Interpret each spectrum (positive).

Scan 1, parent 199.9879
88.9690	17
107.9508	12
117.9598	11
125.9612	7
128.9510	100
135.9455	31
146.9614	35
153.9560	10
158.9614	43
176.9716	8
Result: Reads as inorganic or metal-containing ion. Confidence 0.80. Retention 5.5 min.

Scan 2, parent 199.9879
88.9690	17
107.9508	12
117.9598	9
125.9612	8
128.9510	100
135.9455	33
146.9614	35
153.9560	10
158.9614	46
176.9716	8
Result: Reads as inorganic or metal-containing ion. Confidence 0.80. Retention 5.4 min.

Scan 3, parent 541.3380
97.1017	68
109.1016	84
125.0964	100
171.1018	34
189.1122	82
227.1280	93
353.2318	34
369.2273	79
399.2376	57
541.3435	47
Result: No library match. Formula candidates: C29H49O9+ (score 0.73, explains 91%); C30H45N4O5+ (score 0.15, explains 90%). If C29H49O9+: main product ions: 399.2376 C21H35O7+, 369.2273 C20H33O6+, 227.1280 C12H19O4+, 189.1122 C9H17O4+, 171.1018 C9H15O3+, 125.0964 C8H13O+, 109.1016 C8H13+, 97.1017 C7H13+. Retention 5.8 min.

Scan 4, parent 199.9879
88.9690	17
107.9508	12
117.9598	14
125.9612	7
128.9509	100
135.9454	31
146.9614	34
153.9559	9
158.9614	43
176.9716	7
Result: Reads as inorganic or metal-containing ion. Confidence 0.80. Retention 6.3 min.

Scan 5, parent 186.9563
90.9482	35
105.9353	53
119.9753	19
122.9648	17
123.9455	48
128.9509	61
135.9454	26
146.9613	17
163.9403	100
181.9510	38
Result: Reads as inorganic or metal-containing ion. Confidence 0.80. Retention 6.3 min.

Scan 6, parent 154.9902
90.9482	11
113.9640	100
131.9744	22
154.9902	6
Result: Reads as inorganic or metal-containing ion. Confidence 0.80. Retention 6.2 min.

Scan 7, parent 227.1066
91.0548	13 (C7H7+)
117.0702	25 (C9H9+)
121.0650	11 (C8H9O+)
129.0700	5 (C10H9+)
135.0441	5 (C8H7O2+)
143.0856	7 (C11H11+)
149.0598	21 (C9H9O2+)
167.0856	6 (C13H11+)
212.0830	5 (C14H12O2+•)
227.1066	100 (precursor)
Result: [M+H]+ of C15H14O2; best candidate, uncertain: Pinosylvin methyl ether, COc1cc(O)cc(C=Cc2ccccc2)c1. Confidence 0.65. Retention 5.7 min.
Chance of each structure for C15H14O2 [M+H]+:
65% Pinosylvin methyl ether, COc1cc(O)cc(C=Cc2ccccc2)c1
4% C=C1C(OC)=CC(=O)C1C=Cc1ccccc1
3% 5-methoxy-2-[(E)-2-phenylethenyl]phenol, COc1ccc(C=Cc2ccccc2)c(O)c1
28% none of these

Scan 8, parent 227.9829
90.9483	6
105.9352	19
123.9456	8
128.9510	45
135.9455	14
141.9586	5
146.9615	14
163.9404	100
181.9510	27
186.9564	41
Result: Reads as inorganic or metal-containing ion. Confidence 0.80. Retention 6.0 min.

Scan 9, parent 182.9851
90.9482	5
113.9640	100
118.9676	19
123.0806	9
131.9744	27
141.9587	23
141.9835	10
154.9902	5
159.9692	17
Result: Reads as inorganic or metal-containing ion. A better scan would help confirm this. Confidence 0.78. Retention 5.4 min.

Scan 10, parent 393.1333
107.0495	17 (C7H7O+)
147.0438	17 (C9H7O2+)
167.0337	14 (C8H7O4+)
179.0340	100 (C9H7O4+)
197.0445	96 (C9H9O5+)
205.0496	8 (C11H9O4+)
273.0753	6
287.0909	66
299.0911	72 (C17H15O5+)
393.1355	40 (precursor)
Result: Tentatively methylphelligrin A, COc1cc2c(c(O)c1Cc1ccccc1O)C(=O)CC(c1ccc(O)cc1)O2 or a related isomer (C23H20O6, [M+H]+). Confidence 0.52. Retention 5.6 min.
Chance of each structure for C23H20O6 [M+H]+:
17% COc1cc(O)c(Cc2ccccc2O)c(O)c1C(=O)C=Cc1ccc(O)cc1
14% methylphelligrin A, COc1cc2c(c(O)c1Cc1ccccc1O)C(=O)CC(c1ccc(O)cc1)O2
11% Methylphelligrin B, COc1cc(O)c2c(c1Cc1ccccc1O)OC(c1ccc(O)cc1)CC2=O
10% COc1cc(O)c(Cc2ccccc2O)c2c1C(=O)CC(c1ccc(O)cc1)O2 (in silico)
48% none of these

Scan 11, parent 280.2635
81.0706	89 (C6H9+)
83.0862	47 (C6H11+)
95.0861	100 (C7H11+)
97.1017	34 (C7H13+)
109.1016	68 (C8H13+)
123.1171	37 (C9H15+)
133.1014	32 (C10H13+)
245.2265	77 (C18H29+)
263.2369	68 (C18H31O+)
280.2637	59 (precursor)
Result: Likely the lipid FA 18:2 amide (C18H33NO, [M+H]+). Confidence 0.79. Retention 5.9 min.

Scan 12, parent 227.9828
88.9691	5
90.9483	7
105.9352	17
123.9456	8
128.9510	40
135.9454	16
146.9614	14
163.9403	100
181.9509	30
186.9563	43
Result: Reads as inorganic or metal-containing ion. Confidence 0.80. Retention 6.3 min.

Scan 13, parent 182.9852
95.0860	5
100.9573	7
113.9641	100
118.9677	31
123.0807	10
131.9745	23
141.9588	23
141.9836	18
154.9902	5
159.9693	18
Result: Reads as inorganic or metal-containing ion. Confidence 0.80. Retention 5.8 min.

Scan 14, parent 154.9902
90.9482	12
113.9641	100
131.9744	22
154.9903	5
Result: Probably not a sample metabolite as such: iron adduct ion, FeC4H7N2O+. Confidence 0.92. Retention 5.5 min.

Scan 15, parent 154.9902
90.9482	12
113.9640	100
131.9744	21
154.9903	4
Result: Reads as inorganic or metal-containing ion. Confidence 0.80. Retention 5.7 min.

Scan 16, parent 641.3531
97.1017	22 (C7H13+)
109.1016	29 (C8H13+)
125.0965	33 (C8H13O+)
189.1123	22 (C9H17O4+)
227.1280	64 (C12H19O4+)
331.1882	67
333.2039	100
399.2385	29 (C21H35O7+)
453.2466	24
469.2466	20
Result: Likely formula C33H52O12 ([M+H]+, ion C33H53O12+). A better scan would help confirm this. Confidence 0.80. Retention 6.1 min.

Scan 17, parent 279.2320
81.0705	93 (C6H9+)
93.0704	30 (C7H9+)
95.0860	100 (C7H11+)
107.0859	26 (C8H11+)
109.1016	42 (C8H13+)
121.1014	23 (C9H13+)
123.1172	23 (C9H15+)
149.0961	20 (C10H13O+)
173.1326	18
279.2317	61 (precursor)
Result: Likely the lipid FA 18:3 (C18H30O2, [M+H]+). Confidence 0.82. Retention 6.3 min.

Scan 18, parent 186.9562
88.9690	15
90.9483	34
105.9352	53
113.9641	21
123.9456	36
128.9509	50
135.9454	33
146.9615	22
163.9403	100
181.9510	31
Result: Reads as inorganic or metal-containing ion. Confidence 0.80. Retention 5.5 min.

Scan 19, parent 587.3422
97.1017	36 (C7H13+)
109.1016	28 (C8H13+)
125.0964	58 (C8H13O+)
171.1017	22 (C9H15O3+)
189.1123	46 (C9H17O4+)
227.1278	100 (C12H19O4+)
397.2226	28 (C21H33O7+)
399.2382	57 (C21H35O7+)
415.2320	23
569.3322	22 (C30H49O10+)
Result: Ion formula probably C30H51O11+. Confidence 0.62. Retention 5.9 min.

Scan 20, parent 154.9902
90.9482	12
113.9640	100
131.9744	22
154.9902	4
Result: Reads as inorganic or metal-containing ion. Confidence 0.80. Retention 5.4 min.

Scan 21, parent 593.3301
81.0706	4 (C6H9+)
95.0861	5 (C7H11+)
109.1017	8 (C8H13+)
133.1013	5 (C10H13+)
195.0997	7 (C9H16NaO3+)
227.1283	6 (C12H19O4+)
279.1927	4
405.2221	10
421.2202	14 (C21H34NaO7+)
593.3293	100 (precursor)
Result: Ion formula probably C30H50NaO10+. Retention 6.1 min.

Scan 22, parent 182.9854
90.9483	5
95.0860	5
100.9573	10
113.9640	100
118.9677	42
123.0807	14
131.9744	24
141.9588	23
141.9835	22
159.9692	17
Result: Reads as inorganic or metal-containing ion. Confidence 0.80. Retention 5.9 min.

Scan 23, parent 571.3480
97.1016	45 (C7H13+)
109.1016	100 (C8H13+)
125.0963	63 (C8H13O+)
173.1173	27 (C9H17O3+)
189.1122	53 (C9H17O4+)
227.1278	94 (C12H19O4+)
381.2274	47 (C21H33O6+)
383.2429	52 (C21H35O6+)
399.2379	99 (C21H35O7+)
553.3373	38 (C30H49O9+)
Result: Ion formula probably C30H51O10+. Retention 6.3 min.

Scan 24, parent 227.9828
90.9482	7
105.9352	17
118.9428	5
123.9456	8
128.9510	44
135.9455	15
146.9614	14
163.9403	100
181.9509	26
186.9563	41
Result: Reads as inorganic or metal-containing ion. Confidence 0.80. Retention 5.6 min.

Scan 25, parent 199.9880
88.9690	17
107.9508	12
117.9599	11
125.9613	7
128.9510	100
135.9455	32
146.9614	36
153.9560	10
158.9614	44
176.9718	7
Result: Reads as inorganic or metal-containing ion. Confidence 0.80. Retention 5.8 min.

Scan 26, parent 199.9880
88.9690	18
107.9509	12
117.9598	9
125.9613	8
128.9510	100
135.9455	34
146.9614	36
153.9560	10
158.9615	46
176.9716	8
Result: Reads as inorganic or metal-containing ion. Confidence 0.80. Retention 5.3 min.

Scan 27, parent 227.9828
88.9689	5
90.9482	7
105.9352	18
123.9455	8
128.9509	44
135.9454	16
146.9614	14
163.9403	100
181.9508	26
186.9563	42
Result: Reads as inorganic or metal-containing ion. Confidence 0.80. Retention 6.2 min.

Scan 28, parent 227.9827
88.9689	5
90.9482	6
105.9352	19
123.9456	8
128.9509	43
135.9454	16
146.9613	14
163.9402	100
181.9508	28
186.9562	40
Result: Reads as inorganic or metal-containing ion. Confidence 0.80. Retention 5.4 min.

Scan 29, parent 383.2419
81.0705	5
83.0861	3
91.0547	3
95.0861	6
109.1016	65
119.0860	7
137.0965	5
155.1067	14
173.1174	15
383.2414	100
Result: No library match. Formula candidates: C21H35O6+ (score 0.40, explains 82%). Fragments with one fitting formula: 173.1174 C9H17O3+, 155.1067 C9H15O2+, 137.0965 C9H13O+, 119.0860 C9H11+, 109.1016 C8H13+, 95.0861 C7H11+, 91.0547 C7H7+, 83.0861 C6H11+. Retention 5.6 min.

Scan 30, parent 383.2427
81.0705	7 (C6H9+)
83.0861	5 (C6H11+)
93.0705	5 (C7H9+)
95.0861	7 (C7H11+)
109.1016	100 (C8H13+)
119.0857	11 (C9H11+)
137.0961	6 (C9H13O+)
155.1066	18 (C9H15O2+)
173.1175	17 (C9H17O3+)
383.2432	55 (precursor)
Result: Ion formula probably C21H35O6+. The call may need more than this one scan. Confidence 0.73. Retention 5.5 min.

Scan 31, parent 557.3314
95.0861	82 (C7H11+)
109.1016	100 (C8H13+)
125.0964	64 (C8H13O+)
189.1123	66 (C9H17O4+)
227.1276	98 (C12H19O4+)
367.2121	44 (C20H31O6+)
369.2274	45 (C20H33O6+)
385.2224	61 (C20H33O7+)
399.2376	56 (C21H35O7+)
539.3224	41 (C29H47O9+)
Result: Ion formula probably C29H49O10+. Confidence 0.81. Retention 6.1 min.

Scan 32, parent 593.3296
97.1017	3 (C7H13+)
109.1016	7 (C8H13+)
125.0964	3 (C8H13O+)
189.1124	2 (C9H17O4+)
195.0995	9 (C9H16NaO3+)
211.0944	3 (C9H16NaO4+)
227.1277	5 (C12H19O4+)
405.2244	12
421.2188	14
593.3297	100 (precursor)
Result: Ion formula probably C30H50NaO10+. Confidence 0.78. Retention 6.2 min.

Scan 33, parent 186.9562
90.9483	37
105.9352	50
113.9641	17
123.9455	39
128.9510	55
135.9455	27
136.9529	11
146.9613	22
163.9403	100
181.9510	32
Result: Reads as inorganic or metal-containing ion. Confidence 0.80. Retention 5.4 min.

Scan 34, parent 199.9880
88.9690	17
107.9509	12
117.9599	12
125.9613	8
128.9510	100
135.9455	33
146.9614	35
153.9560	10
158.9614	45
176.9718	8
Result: Reads as inorganic or metal-containing ion. Confidence 0.80. Retention 6.0 min.

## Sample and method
Species: Mus musculus
Instrument: Q Exactive
Method: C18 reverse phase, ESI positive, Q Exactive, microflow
Extract: methanol-water (4:1)
Material: feces
Dataset: 09182020 Mouse diet study microflow
Repository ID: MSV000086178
